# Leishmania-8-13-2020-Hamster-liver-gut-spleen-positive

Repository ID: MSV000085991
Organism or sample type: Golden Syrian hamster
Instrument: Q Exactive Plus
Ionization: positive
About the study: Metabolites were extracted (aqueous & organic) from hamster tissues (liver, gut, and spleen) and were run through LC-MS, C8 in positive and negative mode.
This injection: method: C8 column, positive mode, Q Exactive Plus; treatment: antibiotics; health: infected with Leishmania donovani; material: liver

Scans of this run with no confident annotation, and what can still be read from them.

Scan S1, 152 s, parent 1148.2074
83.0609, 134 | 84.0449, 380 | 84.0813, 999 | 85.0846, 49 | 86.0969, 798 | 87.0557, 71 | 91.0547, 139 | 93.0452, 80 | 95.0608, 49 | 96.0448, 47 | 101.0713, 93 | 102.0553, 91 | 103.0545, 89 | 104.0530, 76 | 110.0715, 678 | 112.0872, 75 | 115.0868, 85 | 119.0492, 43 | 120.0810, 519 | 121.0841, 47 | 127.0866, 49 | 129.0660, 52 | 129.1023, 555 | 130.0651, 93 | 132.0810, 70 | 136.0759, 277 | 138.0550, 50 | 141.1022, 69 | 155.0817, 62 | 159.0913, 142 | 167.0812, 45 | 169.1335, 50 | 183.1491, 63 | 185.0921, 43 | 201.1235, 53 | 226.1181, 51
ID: Fragments with one fitting formula: 159.0913 C10H11N2+, 132.0810 C9H10N+, 130.0651 C9H8N+, 129.0660 C5H9N2O2+, 120.0810 C8H10N+, 115.0868 C5H11N2O+, 112.0872 C5H10N3+, 110.0715 C5H8N3+, 103.0545 C8H7+, 102.0553 C4H8NO2+, 101.0713 C4H9N2O+, 93.0452 C5H5N2+, 91.0547 C7H7+, 87.0557 C3H7N2O+, 86.0969 C5H12N+, 84.0813 C5H10N+, 84.0449 C4H6NO+, 83.0609 C4H7N2+. Commonly read as 120.0810 (phenylalanine immonium), 110.0715 (histidine immonium), 86.0969 (leucine or isoleucine immonium), though other structures fit.

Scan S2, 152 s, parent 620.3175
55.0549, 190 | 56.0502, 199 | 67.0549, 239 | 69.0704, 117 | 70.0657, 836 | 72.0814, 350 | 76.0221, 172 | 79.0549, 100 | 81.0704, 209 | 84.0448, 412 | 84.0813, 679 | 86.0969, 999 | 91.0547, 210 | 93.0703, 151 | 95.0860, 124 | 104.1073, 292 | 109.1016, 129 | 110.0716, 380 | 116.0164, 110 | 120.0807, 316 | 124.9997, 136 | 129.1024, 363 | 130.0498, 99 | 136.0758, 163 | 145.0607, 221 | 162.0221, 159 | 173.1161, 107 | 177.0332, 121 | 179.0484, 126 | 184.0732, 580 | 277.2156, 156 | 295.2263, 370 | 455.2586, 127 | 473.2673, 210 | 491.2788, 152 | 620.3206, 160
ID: Neutral losses: C5H7NO3 to 491.2788. Fragments with one fitting formula: 145.0607 C5H9N2O3+, 130.0498 C5H8NO3+, 120.0807 C8H10N+, 109.1016 C8H13+, 104.1073 C5H14NO+, 95.0860 C7H11+, 93.0703 C7H9+, 91.0547 C7H7+, 86.0969 C5H12N+, 84.0813 C5H10N+, 84.0448 C4H6NO+, 81.0704 C6H9+, 79.0549 C6H7+, 72.0814 C4H10N+, 70.0657 C4H8N+, 69.0704 C5H9+, 67.0549 C5H7+, 56.0502 C3H6N+, 55.0549 C4H7+. Commonly read as 120.0807 (phenylalanine immonium), 104.1073 (choline), 91.0547 (benzyl or tropylium), though other structures fit.

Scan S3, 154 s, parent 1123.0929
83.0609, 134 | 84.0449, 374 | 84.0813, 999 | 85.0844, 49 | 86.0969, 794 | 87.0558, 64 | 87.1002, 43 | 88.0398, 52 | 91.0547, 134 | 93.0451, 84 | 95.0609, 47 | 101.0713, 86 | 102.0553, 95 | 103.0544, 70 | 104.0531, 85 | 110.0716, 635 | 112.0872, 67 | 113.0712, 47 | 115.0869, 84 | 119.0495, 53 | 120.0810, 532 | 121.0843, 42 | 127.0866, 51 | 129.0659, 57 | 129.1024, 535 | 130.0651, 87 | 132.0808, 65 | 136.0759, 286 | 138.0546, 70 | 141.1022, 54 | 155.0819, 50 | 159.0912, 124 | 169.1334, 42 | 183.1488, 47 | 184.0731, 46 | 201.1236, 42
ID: Fragments with one fitting formula: 155.0819 C7H11N2O2+, 132.0808 C9H10N+, 130.0651 C9H8N+, 129.0659 C5H9N2O2+, 120.0810 C8H10N+, 115.0869 C5H11N2O+, 112.0872 C5H10N3+, 110.0716 C5H8N3+, 103.0544 C8H7+, 102.0553 C4H8NO2+, 101.0713 C4H9N2O+, 93.0451 C5H5N2+, 91.0547 C7H7+, 88.0398 C3H6NO2+, 87.0558 C3H7N2O+, 86.0969 C5H12N+, 84.0813 C5H10N+, 84.0449 C4H6NO+, 83.0609 C4H7N2+. Commonly read as 120.0810 (phenylalanine immonium), 110.0716 (histidine immonium), 84.0813 (lysine or pipecolate immonium), though other structures fit.

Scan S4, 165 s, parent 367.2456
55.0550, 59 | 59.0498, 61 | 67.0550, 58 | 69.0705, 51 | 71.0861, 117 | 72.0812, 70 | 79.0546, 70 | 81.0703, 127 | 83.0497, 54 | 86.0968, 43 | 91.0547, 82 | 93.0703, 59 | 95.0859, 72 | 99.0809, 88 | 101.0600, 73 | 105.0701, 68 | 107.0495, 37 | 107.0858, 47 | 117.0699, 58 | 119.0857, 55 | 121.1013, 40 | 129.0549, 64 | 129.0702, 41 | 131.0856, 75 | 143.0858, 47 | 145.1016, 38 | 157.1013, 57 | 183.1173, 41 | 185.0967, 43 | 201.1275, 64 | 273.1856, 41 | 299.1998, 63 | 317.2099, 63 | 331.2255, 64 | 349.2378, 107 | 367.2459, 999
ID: Neutral losses: H2O to 349.2378, 2 H2O to 331.2255. Fragments with one fitting formula: 157.1013 C12H13+, 145.1016 C11H13+, 143.0858 C11H11+, 131.0856 C10H11+, 129.0702 C10H9+, 129.0549 C6H9O3+, 121.1013 C9H13+, 119.0857 C9H11+, 117.0699 C9H9+, 107.0858 C8H11+, 107.0495 C7H7O+, 105.0701 C8H9+, 101.0600 C5H9O2+, 99.0809 C6H11O+, 95.0859 C7H11+, 93.0703 C7H9+, 91.0547 C7H7+, 86.0968 C5H12N+, 83.0497 C5H7O+, 81.0703 C6H9+, 79.0546 C6H7+, 72.0812 C4H10N+, 71.0861 C5H11+, 69.0705 C5H9+, 67.0550 C5H7+, 59.0498 C3H7O+, 55.0550 C4H7+. Commonly read as 91.0547 (benzyl or tropylium), 86.0968 (leucine or isoleucine immonium), though other structures fit.

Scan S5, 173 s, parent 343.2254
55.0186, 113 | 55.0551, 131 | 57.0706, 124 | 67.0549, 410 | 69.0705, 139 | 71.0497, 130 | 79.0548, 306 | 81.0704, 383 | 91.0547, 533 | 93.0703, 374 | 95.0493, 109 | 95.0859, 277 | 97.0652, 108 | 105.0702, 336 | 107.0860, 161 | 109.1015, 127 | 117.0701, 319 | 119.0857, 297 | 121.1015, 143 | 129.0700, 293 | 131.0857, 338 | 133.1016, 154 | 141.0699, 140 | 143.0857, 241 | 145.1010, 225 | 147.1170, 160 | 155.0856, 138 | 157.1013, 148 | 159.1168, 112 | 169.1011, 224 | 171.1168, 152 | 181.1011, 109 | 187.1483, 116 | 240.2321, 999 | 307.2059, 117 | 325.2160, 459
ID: Tentatively Iloprost, CC#CCC(C)C(O)C=CC1C(O)CC2CC(=CCCCC(=O)O)CC21 (C22H32O4, [M+H-H2O]+). Estimated probability 0.51.
Peak assignments: 55.0186 = C3H3O+; 55.0551 = C4H7+; 57.0706 = C4H9+; 67.0549 = C5H7+; 69.0705 = C5H9+; 71.0497 = C4H7O+; 79.0548 = C6H7+; 81.0704 = C6H9+; 91.0547 = C7H7+; 93.0703 = C7H9+; 95.0493 = C6H7O+; 95.0859 = C7H11+; 97.0652 = C6H9O+; 105.0702 = C8H9+; 107.0860 = C8H11+; 109.1015 = C8H13+; 117.0701 = C9H9+; 119.0857 = C9H11+; 121.1015 = C9H13+; 129.0700 = C10H9+; 131.0857 = C10H11+; 133.1016 = C10H13+; 141.0699 = C11H9+; 143.0857 = C11H11+; 145.1010 = C11H13+; 147.1170 = C11H15+; 155.0856 = C12H11+; 157.1013 = C12H13+; 159.1168 = C12H15+; 169.1011 = C13H13+; 171.1168 = C13H15+; 181.1011 = C14H13+; 187.1483 = C14H19+; 307.2059 = C22H27O+; 325.2160 = C22H29O2+
Structure candidates for C22H32O4 [M+H-H2O]+, most likely first: 51% Iloprost, CC#CCC(C)C(O)C=CC1C(O)CC2CC(=CCCCC(=O)O)CC21; 49% none of these

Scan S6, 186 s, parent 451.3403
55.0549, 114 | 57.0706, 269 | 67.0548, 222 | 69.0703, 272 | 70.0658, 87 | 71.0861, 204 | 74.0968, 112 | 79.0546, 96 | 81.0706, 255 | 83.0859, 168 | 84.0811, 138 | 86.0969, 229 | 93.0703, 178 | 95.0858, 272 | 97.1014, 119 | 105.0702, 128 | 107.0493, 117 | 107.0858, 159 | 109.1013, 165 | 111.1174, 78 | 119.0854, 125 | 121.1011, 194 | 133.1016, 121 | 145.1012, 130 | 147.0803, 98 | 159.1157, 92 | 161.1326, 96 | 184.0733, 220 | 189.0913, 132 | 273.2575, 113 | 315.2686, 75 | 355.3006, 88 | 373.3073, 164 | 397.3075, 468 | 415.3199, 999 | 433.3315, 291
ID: Neutral losses: H2O to 433.3315, 2 H2O to 415.3199. Fragments with one fitting formula: 161.1326 C12H17+, 145.1012 C11H13+, 133.1016 C10H13+, 121.1011 C9H13+, 119.0854 C9H11+, 111.1174 C8H15+, 109.1013 C8H13+, 107.0858 C8H11+, 105.0702 C8H9+, 97.1014 C7H13+, 95.0858 C7H11+, 93.0703 C7H9+, 86.0969 C5H12N+, 84.0811 C5H10N+, 83.0859 C6H11+, 81.0706 C6H9+, 79.0546 C6H7+, 74.0968 C4H12N+, 71.0861 C5H11+, 70.0658 C4H8N+, 69.0703 C5H9+, 67.0548 C5H7+, 57.0706 C4H9+, 55.0549 C4H7+.

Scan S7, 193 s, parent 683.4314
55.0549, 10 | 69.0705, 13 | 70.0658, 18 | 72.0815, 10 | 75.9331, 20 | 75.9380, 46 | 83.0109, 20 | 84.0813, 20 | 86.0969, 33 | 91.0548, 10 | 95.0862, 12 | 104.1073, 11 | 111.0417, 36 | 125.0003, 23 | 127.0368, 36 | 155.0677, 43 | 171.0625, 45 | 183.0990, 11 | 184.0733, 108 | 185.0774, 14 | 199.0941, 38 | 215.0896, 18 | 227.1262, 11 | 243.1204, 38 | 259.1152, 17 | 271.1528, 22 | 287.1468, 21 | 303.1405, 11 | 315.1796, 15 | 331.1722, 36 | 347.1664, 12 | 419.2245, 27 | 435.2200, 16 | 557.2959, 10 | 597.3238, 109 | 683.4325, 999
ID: Fragments with one fitting formula: 104.1073 C5H14NO+, 95.0862 C7H11+, 91.0548 C7H7+, 86.0969 C5H12N+, 84.0813 C5H10N+, 72.0815 C4H10N+, 70.0658 C4H8N+, 69.0705 C5H9+, 55.0549 C4H7+. Commonly read as 84.0813 (lysine or pipecolate immonium), 70.0658 (proline immonium), though other structures fit.

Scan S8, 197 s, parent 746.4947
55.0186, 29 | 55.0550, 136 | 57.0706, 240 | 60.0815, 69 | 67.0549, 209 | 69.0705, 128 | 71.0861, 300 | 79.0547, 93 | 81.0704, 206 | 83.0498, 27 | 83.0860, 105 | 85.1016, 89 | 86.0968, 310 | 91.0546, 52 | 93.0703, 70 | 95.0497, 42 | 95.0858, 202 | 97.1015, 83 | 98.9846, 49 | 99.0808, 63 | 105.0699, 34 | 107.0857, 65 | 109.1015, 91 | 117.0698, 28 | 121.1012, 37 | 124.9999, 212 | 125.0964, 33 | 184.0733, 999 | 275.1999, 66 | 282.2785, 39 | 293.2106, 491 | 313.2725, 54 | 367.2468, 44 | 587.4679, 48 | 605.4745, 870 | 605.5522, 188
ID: Fragments with one fitting formula: 109.1015 C8H13+, 107.0857 C8H11+, 99.0808 C6H11O+, 97.1015 C7H13+, 95.0858 C7H11+, 93.0703 C7H9+, 91.0546 C7H7+, 86.0968 C5H12N+, 85.1016 C6H13+, 83.0860 C6H11+, 81.0704 C6H9+, 79.0547 C6H7+, 71.0861 C5H11+, 69.0705 C5H9+, 67.0549 C5H7+, 60.0815 C3H10N+, 57.0706 C4H9+, 55.0550 C4H7+.

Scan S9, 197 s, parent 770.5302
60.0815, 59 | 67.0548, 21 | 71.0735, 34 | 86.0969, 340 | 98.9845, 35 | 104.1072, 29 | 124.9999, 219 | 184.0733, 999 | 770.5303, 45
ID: A weak lead: PC 34:4;O, C42H76NO9P, [M+H]+. Estimated probability 0.69.
Peak assignments: 60.0815 = C3H10N+; 86.0969 = C5H12N+; 124.9999 = C2H6O4P+; 184.0733 = C5H15NO4P+; 770.5303 = C42H77NO9P+ precursor

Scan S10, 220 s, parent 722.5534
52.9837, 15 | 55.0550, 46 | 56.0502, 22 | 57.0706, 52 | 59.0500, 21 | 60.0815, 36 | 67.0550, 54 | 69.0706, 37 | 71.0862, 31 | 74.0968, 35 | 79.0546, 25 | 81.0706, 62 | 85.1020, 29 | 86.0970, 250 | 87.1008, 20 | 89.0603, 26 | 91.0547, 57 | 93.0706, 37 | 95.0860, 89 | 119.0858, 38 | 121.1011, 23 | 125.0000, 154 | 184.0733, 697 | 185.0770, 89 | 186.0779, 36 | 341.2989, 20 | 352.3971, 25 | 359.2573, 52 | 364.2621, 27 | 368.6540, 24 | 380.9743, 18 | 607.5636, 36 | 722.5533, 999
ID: Fragments with one fitting formula: 119.0858 C9H11+, 95.0860 C7H11+, 93.0706 C7H9+, 91.0547 C7H7+, 86.0970 C5H12N+, 81.0706 C6H9+, 69.0706 C5H9+, 67.0550 C5H7+, 60.0815 C3H10N+, 57.0706 C4H9+, 55.0550 C4H7+.

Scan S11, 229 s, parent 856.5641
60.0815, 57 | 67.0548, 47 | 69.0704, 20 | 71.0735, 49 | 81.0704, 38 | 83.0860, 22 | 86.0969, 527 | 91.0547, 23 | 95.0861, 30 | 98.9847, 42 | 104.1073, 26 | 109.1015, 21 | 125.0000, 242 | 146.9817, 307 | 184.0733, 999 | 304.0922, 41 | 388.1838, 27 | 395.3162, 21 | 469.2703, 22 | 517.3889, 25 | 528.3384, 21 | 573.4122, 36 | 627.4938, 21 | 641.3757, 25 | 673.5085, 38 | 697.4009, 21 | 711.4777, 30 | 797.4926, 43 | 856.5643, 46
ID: Fragments with one fitting formula: 86.0969 C5H12N+, 60.0815 C3H10N+.

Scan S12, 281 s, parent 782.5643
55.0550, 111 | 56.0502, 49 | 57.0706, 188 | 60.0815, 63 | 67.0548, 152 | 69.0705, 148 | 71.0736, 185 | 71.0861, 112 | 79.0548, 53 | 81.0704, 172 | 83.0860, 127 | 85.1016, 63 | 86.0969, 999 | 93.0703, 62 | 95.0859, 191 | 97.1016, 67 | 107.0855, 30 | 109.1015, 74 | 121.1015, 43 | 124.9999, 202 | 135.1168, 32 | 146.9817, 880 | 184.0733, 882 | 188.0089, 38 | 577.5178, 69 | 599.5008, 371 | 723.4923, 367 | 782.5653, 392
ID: Likely formula C42H82NO8P ([M+Na]+, ion C42H82NNaO8P+). Class: Glycerophospholipids. Estimated probability 0.72.
Peak assignments: 55.0550 = C4H7+; 56.0502 = C3H6N+; 57.0706 = C4H9+; 60.0815 = C3H10N+; 67.0548 = C5H7+; 69.0705 = C5H9+; 71.0861 = C5H11+; 79.0548 = C6H7+; 81.0704 = C6H9+; 83.0860 = C6H11+; 85.1016 = C6H13+; 86.0969 = C5H12N+; 93.0703 = C7H9+; 95.0859 = C7H11+; 97.1016 = C7H13+; 109.1015 = C8H13+; 121.1015 = C9H13+; 146.9817 = C2H5NaO4P+; 599.5008 = C37H68NaO4+; 723.4923 = C39H73NaO8P+; 782.5653 = C42H82NNaO8P+ precursor

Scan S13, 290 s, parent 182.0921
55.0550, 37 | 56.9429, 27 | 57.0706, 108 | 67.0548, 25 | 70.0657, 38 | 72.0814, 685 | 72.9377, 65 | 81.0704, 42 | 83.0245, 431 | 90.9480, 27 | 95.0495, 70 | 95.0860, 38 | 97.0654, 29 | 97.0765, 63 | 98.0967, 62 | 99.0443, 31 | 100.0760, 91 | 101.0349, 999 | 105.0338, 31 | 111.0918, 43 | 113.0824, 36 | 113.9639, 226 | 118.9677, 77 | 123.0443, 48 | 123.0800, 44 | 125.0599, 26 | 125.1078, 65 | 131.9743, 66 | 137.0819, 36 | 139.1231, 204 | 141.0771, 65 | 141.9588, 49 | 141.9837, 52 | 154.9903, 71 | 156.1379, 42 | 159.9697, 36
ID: Fragments with one fitting formula: 141.0771 C5H9N4O+, 101.0349 C3H5N2O2+, 100.0760 C5H10NO+, 98.0967 C6H12N+, 97.0765 C5H9N2+, 95.0495 C6H7O+, 83.0245 C3H3N2O+, 72.0814 C4H10N+, 57.0706 C4H9+. Tentative formulas, best first: C8H12N3O2+ 0.36.

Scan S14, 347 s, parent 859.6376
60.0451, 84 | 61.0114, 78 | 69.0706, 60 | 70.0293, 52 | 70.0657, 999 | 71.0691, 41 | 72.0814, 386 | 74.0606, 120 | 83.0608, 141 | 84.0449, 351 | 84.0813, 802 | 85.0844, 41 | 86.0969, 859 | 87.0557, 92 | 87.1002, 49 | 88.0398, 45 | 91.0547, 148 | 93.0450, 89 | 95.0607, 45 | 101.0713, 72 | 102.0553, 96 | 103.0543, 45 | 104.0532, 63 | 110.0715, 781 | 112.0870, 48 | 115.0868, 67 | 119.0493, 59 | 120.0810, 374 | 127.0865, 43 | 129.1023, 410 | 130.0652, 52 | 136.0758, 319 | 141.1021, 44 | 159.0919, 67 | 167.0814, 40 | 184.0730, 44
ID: Fragments with one fitting formula: 159.0919 C10H11N2+, 130.0652 C9H8N+, 120.0810 C8H10N+, 115.0868 C5H11N2O+, 110.0715 C5H8N3+, 102.0553 C4H8NO2+, 101.0713 C4H9N2O+, 93.0450 C5H5N2+, 91.0547 C7H7+, 87.0557 C3H7N2O+, 86.0969 C5H12N+, 84.0813 C5H10N+, 84.0449 C4H6NO+, 83.0608 C4H7N2+, 74.0606 C3H8NO+, 72.0814 C4H10N+, 70.0657 C4H8N+, 70.0293 C3H4NO+, 69.0706 C5H9+, 60.0451 C2H6NO+. Commonly read as 120.0810 (phenylalanine immonium), 110.0715 (histidine immonium), 84.0813 (lysine or pipecolate immonium), though other structures fit.

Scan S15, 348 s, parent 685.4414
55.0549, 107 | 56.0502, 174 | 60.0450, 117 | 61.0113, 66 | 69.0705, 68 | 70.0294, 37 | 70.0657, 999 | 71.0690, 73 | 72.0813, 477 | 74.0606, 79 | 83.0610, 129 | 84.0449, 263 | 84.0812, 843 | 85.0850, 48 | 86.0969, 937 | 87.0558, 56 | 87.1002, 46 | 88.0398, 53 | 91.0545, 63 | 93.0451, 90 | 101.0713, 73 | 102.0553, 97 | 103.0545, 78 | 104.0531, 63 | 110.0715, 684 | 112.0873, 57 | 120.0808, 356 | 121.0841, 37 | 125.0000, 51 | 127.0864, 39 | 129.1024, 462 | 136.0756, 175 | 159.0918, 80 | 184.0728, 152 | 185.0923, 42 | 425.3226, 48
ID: Fragments with one fitting formula: 159.0918 C10H11N2+, 120.0808 C8H10N+, 110.0715 C5H8N3+, 103.0545 C8H7+, 102.0553 C4H8NO2+, 101.0713 C4H9N2O+, 93.0451 C5H5N2+, 91.0545 C7H7+, 88.0398 C3H6NO2+, 87.0558 C3H7N2O+, 86.0969 C5H12N+, 84.0812 C5H10N+, 84.0449 C4H6NO+, 83.0610 C4H7N2+, 74.0606 C3H8NO+, 72.0813 C4H10N+, 70.0657 C4H8N+, 69.0705 C5H9+, 60.0450 C2H6NO+, 56.0502 C3H6N+, 55.0549 C4H7+. Commonly read as 120.0808 (phenylalanine immonium), 110.0715 (histidine immonium), 84.0812 (lysine or pipecolate immonium), though other structures fit. Tentative formulas, best first: C39H61N2O8+ 0.11.
